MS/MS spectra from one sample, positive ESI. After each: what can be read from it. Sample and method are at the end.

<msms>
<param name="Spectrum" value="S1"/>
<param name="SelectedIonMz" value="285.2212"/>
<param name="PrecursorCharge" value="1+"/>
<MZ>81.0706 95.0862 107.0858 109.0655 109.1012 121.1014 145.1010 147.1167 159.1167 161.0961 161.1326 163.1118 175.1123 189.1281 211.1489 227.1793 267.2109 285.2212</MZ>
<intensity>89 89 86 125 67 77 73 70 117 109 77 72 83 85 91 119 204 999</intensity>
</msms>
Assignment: Tentatively the lipid FA 20:5 (C20H30O2, [M+H-H2O]+). Eluted at 6.6 min.
Peaks:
  81.0706: C6H9+
  95.0862: C7H11+
  107.0858: C8H11+
  109.0655: C7H9O+
  109.1012: C8H13+
  121.1014: C9H13+
  145.1010: C11H13+
  147.1167: C11H15+
  159.1167: C12H15+
  161.0961: C11H13O+
  161.1326: C12H17+
  163.1118: C11H15O+
  175.1123: C12H15O+
  189.1281: C13H17O+ (loss of C7H12)
  211.1489: C16H19+ (loss of C4H10O)
  267.2109: C20H27+ (loss of H2O)
  285.2212: precursor

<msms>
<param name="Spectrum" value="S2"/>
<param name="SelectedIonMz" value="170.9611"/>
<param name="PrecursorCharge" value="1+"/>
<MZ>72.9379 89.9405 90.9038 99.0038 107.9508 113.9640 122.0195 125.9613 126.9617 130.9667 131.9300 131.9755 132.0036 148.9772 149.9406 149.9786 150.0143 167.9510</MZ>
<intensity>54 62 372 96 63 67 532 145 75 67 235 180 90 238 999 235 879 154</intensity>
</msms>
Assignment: Reads as inorganic or metal-containing ion. Eluted at 12.3 min.

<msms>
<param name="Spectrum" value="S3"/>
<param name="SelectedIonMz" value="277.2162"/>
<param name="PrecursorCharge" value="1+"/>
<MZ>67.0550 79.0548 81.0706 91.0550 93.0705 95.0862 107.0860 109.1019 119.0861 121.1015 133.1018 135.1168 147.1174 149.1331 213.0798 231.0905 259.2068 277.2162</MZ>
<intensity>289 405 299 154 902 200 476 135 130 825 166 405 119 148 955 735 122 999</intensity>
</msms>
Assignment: Ion formula C18H29O2+; adduct and structure open. Eluted at 5.3 min.
Peaks:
  67.0550: C5H7+
  79.0548: C6H7+
  81.0706: C6H9+
  91.0550: C7H7+
  93.0705: C7H9+
  95.0862: C7H11+
  107.0860: C8H11+
  109.1019: C8H13+
  119.0861: C9H11+
  121.1015: C9H13+
  133.1018: C10H13+
  135.1168: C10H15+
  147.1174: C11H15+
  149.1331: C11H17+
  259.2068: C18H27O+ (loss of H2O)
  277.2162: precursor

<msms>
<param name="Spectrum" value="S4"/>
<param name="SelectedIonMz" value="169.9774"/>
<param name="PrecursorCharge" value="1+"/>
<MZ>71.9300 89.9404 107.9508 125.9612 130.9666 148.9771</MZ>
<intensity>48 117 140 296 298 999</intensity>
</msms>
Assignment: Reads as inorganic or metal-containing ion. Eluted at 0.1 min.

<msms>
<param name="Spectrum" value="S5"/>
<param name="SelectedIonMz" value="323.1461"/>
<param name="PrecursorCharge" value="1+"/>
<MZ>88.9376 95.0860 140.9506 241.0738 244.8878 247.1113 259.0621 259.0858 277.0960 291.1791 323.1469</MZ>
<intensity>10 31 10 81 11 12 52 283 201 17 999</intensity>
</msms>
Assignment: Tentative composition C15H24NaO6+. Another ion of the same compound would help confirm this. Eluted at 3.8 min.

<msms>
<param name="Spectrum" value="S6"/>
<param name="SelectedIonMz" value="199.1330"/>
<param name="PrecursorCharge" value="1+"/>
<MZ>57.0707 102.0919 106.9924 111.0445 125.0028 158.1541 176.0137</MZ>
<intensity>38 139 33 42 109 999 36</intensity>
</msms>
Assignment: Tentative composition C11H19O3+. Another ion of the same compound would help confirm this. Some main peaks are unassigned, so the spectrum may be mixed. Eluted at 4.6 min.

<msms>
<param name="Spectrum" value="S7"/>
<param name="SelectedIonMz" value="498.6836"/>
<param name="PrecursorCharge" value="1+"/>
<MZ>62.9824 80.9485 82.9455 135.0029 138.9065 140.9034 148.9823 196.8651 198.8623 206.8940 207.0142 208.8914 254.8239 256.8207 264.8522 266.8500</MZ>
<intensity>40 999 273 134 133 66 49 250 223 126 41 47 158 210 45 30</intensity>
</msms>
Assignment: Reads as inorganic or metal-containing ion. Eluted at 0.3 min.

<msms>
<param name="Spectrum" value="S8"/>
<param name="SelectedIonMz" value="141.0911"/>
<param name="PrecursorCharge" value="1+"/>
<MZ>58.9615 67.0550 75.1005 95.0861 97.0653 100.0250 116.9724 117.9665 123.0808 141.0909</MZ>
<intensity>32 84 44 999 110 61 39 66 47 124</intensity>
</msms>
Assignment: Likely formula C8H12O2 ([M+H]+, ion C8H13O2+). Eluted at 2.6 min.
Peaks:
  67.0550: C5H7+ (loss of C3H6O2)
  95.0861: C7H11+ (loss of CH2O2)
  97.0653: C6H9O+ (loss of C2H4O)
  123.0808: C8H11O+ (loss of H2O)
  141.0909: precursor

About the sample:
Organism: Homo sapiens
MS platform: Q Exactive
Clinical group: healthy
Method: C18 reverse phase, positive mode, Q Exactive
Material: cerebrospinal fluid
Extract: methanol-water (4:1)
Dataset: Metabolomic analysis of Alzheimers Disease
